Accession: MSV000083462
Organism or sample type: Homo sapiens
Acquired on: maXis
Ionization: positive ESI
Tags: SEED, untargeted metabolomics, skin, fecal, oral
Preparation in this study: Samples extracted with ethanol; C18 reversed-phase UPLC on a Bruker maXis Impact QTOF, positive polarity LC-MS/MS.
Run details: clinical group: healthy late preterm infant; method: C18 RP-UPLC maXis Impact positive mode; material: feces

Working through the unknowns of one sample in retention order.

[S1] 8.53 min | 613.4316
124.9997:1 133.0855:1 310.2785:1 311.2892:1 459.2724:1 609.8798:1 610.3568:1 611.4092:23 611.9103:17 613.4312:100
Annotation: The ion is C32H62NaO9+. This ion alone may not settle the call.

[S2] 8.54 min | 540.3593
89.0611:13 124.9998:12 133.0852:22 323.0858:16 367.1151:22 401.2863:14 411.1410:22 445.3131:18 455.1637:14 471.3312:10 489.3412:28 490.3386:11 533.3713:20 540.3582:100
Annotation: By mass alone: 89.0611 C4H9O2+. Often a marker: 89.0611 (polyethylene glycol unit); isomers are possible.

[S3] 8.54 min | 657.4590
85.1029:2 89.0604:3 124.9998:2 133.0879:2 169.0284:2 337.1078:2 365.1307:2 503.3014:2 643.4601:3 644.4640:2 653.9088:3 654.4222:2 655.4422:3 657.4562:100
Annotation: Best ion formula, uncertain: C34H66NaO10+. This scan alone may not settle the call.

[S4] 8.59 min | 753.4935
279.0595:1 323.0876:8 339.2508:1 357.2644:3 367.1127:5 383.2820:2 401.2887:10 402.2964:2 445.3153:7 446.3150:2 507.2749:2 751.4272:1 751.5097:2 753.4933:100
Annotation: Tentative formulas, best first: C38H74O12P+, score 0.11.

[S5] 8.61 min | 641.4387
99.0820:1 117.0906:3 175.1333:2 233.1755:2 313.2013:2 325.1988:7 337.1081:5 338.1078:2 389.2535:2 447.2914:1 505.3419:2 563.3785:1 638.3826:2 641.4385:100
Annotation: Unassigned.

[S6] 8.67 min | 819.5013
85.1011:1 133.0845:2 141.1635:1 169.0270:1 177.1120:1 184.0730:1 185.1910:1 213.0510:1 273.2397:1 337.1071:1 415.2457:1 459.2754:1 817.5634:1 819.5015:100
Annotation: By mass alone: 141.1635 C10H21+, 85.1011 C6H13+.

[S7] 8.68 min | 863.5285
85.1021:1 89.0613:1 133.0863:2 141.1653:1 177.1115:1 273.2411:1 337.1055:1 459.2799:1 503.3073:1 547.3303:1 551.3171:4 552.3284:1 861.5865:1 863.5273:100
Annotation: By mass alone: 141.1653 C10H21+, 89.0613 C4H9O2+, 85.1021 C6H13+. Often a marker: 89.0613 (polyethylene glycol unit); isomers are possible.

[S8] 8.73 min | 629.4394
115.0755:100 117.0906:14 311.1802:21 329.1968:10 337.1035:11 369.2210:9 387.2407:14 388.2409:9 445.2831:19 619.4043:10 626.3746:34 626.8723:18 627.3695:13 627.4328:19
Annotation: Best ion formula, uncertain: C36H62NaO7+. This scan alone may not settle the call. (p = 0.73).
Peaks:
369.2210 C18H34NaO6+
117.0906 C6H13O2+
115.0755 C6H11O2+
